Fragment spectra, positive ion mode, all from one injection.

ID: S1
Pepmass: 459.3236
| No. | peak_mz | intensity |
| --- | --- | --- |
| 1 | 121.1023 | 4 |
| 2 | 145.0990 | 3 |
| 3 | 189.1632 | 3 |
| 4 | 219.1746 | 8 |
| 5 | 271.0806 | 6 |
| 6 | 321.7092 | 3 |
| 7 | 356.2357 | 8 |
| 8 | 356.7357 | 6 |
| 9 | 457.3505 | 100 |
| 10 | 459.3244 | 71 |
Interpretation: Composition C30H44NaO2+; not identified further. This ion alone may not settle the call. Some main peaks are unassigned, so the spectrum may be mixed. RT = 519 s

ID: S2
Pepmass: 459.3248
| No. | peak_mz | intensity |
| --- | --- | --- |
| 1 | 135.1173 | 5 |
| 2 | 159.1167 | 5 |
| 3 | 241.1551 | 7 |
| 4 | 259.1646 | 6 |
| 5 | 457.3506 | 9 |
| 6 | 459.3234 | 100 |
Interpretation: Tentative composition C30H44NaO2+. This ion alone may not settle the call. RT = 534 s

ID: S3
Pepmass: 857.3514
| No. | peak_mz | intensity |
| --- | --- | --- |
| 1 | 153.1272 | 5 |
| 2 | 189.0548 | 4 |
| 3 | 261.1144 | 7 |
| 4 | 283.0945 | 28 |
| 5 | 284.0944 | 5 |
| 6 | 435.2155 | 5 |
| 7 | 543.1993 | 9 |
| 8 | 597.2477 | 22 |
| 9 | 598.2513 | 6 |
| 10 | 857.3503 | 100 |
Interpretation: Small ions: 153.1272 C10H17O+. RT = 531 s

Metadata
Source given for the study: food metagenome
Mass spectrometer: maXis
Run details: method: dilution 1x; extract: ethanol
Data set: GFOP - Food - Plate16 fruit/veg
